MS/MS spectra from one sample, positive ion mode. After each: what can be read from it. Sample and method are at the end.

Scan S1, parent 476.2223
(129.0993, 12) (145.0255, 41) [C9H5O2+] (177.0512, 111) [C10H9O3+] (178.0531, 13) (206.0535, 14) (221.0769, 999) [C12H13O4+] (222.0802, 151) (223.0819, 13) (417.1479, 66) [C22H25O8+ loss of C3H9N] (418.1509, 19) (476.2224, 17) [C25H34NO8+ precursor]
Interpretation: Ion formula probably C25H34NO8+. Confidence 0.62. It comes off at 3.6 min.

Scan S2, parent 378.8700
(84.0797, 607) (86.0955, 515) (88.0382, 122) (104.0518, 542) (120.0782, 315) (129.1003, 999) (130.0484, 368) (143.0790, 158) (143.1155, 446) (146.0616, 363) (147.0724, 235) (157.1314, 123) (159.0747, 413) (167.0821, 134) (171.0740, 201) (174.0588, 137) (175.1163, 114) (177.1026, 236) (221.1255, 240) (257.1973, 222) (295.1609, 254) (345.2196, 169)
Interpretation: Small ions: 88.0382 C3H6NO2+, 86.0955 C5H12N+, 84.0797 C5H10N+. Formula: undetermined. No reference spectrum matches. It comes off at 3.6 min.

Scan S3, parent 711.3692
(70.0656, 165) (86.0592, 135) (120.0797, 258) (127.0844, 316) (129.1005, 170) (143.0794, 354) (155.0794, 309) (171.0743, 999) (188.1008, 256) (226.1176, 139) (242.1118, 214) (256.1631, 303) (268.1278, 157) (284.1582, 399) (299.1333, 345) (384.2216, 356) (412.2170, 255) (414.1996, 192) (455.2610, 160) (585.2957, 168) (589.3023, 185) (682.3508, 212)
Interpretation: Small ions: 86.0592 C4H8NO+, 70.0656 C4H8N+. Formula: undetermined. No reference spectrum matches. It comes off at 3.6 min.

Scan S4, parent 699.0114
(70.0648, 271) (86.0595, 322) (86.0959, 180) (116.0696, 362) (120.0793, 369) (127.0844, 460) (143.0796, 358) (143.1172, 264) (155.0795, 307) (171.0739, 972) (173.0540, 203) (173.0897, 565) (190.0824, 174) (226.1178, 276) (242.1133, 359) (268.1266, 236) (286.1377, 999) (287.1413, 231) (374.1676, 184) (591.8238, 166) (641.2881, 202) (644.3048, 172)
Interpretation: Small ions: 116.0696 C5H10NO2+, 86.0959 C5H12N+, 86.0595 C4H8NO+, 70.0648 C4H8N+. Formula: undetermined. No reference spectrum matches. It comes off at 3.6 min.

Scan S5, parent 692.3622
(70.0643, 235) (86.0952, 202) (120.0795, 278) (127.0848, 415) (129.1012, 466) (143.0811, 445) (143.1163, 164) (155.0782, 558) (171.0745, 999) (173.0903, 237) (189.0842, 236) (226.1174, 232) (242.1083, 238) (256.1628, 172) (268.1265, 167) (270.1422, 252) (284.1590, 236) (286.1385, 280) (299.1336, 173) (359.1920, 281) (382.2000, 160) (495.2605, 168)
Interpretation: Small ions: 86.0952 C5H12N+, 70.0643 C4H8N+. Formula: undetermined. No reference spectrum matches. It comes off at 3.6 min.

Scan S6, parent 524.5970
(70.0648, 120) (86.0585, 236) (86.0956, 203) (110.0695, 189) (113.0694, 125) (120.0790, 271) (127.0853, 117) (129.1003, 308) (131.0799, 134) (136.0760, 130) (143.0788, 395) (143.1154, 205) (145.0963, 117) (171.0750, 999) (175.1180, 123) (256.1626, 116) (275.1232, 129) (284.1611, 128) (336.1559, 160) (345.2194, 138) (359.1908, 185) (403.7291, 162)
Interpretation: Small ions: 86.0956 C5H12N+, 86.0585 C4H8NO+, 70.0648 C4H8N+. Formula: undetermined. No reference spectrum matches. It comes off at 3.6 min.

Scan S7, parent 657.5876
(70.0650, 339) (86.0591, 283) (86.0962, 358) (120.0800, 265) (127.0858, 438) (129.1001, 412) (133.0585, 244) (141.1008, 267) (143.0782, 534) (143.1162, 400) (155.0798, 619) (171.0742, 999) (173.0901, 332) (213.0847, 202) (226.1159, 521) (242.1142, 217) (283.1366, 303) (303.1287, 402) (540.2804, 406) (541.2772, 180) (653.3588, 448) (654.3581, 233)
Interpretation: Small ions: 120.0800 C8H10N+, 86.0962 C5H12N+, 86.0591 C4H8NO+, 70.0650 C4H8N+. Formula: undetermined. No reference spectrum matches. It comes off at 3.7 min.

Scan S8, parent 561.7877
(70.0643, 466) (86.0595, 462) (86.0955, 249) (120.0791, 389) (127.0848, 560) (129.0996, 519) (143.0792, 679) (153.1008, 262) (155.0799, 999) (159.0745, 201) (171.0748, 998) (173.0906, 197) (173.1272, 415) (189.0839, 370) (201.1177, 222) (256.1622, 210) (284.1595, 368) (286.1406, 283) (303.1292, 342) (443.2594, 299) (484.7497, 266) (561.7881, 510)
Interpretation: Small ions: 86.0955 C5H12N+, 86.0595 C4H8NO+, 70.0643 C4H8N+. Formula: undetermined. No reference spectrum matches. It comes off at 3.7 min.

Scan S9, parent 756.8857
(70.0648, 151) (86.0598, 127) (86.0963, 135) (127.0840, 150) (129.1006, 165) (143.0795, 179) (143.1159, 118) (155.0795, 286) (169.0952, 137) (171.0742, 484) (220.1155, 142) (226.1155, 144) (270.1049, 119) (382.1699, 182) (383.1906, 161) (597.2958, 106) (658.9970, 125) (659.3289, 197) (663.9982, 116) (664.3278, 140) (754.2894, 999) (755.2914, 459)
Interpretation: Small ions: 86.0963 C5H12N+, 86.0598 C4H8NO+, 70.0648 C4H8N+. Formula: undetermined. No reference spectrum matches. It comes off at 3.7 min.

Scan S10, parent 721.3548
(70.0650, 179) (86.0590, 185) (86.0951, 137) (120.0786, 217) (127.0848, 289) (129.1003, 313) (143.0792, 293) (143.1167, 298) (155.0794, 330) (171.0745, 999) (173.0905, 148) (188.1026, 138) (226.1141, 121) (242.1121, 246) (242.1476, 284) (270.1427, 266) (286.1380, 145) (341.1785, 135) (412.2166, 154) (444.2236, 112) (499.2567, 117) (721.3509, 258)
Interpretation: Small ions: 86.0951 C5H12N+, 86.0590 C4H8NO+, 70.0650 C4H8N+. Formula: undetermined. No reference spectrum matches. It comes off at 3.7 min.

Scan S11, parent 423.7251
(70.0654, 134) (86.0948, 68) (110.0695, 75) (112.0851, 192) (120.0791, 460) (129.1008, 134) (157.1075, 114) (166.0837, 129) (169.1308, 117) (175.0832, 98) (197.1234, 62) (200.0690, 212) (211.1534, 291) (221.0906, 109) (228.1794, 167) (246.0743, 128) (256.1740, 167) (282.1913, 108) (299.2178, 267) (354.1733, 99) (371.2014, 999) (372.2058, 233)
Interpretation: Small ions: 86.0948 C5H12N+, 70.0654 C4H8N+. Formula: undetermined. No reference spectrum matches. It comes off at 3.7 min.

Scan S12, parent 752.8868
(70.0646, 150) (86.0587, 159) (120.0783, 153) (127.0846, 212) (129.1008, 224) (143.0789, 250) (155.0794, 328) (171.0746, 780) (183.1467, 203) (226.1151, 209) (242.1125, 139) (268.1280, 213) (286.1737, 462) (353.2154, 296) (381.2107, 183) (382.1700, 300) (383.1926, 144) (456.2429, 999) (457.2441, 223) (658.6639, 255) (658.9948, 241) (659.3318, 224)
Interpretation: Small ions: 86.0587 C4H8NO+, 70.0646 C4H8N+. Formula: undetermined. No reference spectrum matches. It comes off at 3.7 min.

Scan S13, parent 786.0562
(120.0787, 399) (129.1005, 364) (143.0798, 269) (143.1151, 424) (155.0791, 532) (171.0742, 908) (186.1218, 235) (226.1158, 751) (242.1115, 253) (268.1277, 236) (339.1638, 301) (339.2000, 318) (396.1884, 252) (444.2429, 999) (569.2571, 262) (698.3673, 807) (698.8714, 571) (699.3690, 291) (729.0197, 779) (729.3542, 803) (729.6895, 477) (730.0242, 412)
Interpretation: Formula: undetermined. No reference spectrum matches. It comes off at 3.7 min.

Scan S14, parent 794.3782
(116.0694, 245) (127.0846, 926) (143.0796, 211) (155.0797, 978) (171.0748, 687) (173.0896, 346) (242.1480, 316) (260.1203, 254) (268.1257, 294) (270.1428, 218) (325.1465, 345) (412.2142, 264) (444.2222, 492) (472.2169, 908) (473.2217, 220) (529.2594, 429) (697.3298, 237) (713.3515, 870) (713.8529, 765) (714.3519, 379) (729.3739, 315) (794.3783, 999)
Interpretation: Small ions: 116.0694 C5H10NO2+. Formula: undetermined. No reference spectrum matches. It comes off at 3.7 min.

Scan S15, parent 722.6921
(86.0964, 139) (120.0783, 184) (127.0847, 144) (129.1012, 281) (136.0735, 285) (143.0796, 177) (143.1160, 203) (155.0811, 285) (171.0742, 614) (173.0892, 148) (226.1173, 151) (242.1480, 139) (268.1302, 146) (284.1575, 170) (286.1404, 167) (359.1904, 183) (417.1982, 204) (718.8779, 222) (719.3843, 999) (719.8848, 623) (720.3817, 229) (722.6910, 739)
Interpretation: Small ions: 86.0964 C5H12N+. Formula: undetermined. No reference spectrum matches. It comes off at 3.7 min.

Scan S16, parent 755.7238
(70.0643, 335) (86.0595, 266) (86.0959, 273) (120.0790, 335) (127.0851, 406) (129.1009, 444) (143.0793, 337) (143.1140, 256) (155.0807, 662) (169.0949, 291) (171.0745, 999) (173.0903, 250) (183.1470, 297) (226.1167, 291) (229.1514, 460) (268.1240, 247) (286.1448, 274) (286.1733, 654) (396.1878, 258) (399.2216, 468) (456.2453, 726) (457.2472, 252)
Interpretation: Small ions: 86.0959 C5H12N+, 86.0595 C4H8NO+, 70.0643 C4H8N+. Formula: undetermined. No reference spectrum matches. It comes off at 3.7 min.

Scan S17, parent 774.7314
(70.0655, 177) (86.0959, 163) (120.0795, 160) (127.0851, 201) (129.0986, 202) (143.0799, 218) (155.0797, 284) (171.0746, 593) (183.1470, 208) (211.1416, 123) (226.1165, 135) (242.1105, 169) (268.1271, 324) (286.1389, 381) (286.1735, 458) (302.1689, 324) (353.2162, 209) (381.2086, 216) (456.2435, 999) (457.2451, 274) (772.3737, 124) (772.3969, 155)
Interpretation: Small ions: 86.0959 C5H12N+, 70.0655 C4H8N+. Formula: undetermined. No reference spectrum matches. It comes off at 3.7 min.

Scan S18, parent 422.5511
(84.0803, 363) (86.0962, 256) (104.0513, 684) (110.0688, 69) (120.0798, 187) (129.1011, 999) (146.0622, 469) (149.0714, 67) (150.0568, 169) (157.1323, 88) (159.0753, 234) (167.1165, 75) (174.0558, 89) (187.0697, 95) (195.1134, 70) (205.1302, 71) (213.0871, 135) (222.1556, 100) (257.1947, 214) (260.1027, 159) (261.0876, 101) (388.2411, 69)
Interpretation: Small ions: 120.0798 C8H10N+, 86.0962 C5H12N+, 84.0803 C5H10N+. Formula: undetermined. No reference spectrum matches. It comes off at 3.7 min.

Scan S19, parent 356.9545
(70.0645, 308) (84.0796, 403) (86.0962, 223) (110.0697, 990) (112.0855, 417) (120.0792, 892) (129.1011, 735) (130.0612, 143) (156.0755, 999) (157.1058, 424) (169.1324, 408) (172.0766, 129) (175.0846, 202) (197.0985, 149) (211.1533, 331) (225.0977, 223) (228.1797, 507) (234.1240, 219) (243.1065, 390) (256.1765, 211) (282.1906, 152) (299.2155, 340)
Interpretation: Small ions: 86.0962 C5H12N+, 84.0796 C5H10N+, 70.0645 C4H8N+. Formula: undetermined. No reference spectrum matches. It comes off at 3.8 min.

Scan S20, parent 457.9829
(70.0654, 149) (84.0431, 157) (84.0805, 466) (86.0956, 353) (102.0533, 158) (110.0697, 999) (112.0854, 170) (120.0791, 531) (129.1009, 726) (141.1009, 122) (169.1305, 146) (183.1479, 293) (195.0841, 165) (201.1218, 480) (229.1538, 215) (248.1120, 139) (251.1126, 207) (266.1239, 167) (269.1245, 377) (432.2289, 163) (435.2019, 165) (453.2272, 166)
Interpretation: Small ions: 102.0533 C4H8NO2+, 86.0956 C5H12N+, 84.0805 C5H10N+, 70.0654 C4H8N+. Formula: undetermined. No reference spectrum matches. It comes off at 3.8 min.

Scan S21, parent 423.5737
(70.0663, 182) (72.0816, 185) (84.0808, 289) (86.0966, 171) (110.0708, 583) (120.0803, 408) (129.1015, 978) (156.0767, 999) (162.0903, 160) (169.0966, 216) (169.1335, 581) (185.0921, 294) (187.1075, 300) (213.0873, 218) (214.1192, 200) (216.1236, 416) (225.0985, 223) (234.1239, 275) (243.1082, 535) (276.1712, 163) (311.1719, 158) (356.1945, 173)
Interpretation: Small ions: 169.1335 C9H17N2O+, 120.0803 C8H10N+, 86.0966 C5H12N+, 84.0808 C5H10N+, 72.0816 C4H10N+. Formula: undetermined. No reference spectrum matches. It comes off at 3.8 min.

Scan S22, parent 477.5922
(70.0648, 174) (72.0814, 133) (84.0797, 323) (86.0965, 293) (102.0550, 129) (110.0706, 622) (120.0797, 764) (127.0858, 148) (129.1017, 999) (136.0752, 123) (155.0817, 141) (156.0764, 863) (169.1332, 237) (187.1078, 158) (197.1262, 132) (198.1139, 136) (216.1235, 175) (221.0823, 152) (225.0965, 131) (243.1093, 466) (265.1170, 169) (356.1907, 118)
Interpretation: Small ions: 120.0797 C8H10N+, 102.0550 C4H8NO2+, 86.0965 C5H12N+, 84.0797 C5H10N+, 72.0814 C4H10N+, 70.0648 C4H8N+. Formula: undetermined. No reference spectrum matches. It comes off at 3.8 min.

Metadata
Source given for the study: food metagenome
Acquired on: maXis
Run details: material: food; method: C18 reverse phase, positive ESI, maXis Impact HD; extract: ethanol-water
Study: GFOP - Food - Plate1-26;28
MassIVE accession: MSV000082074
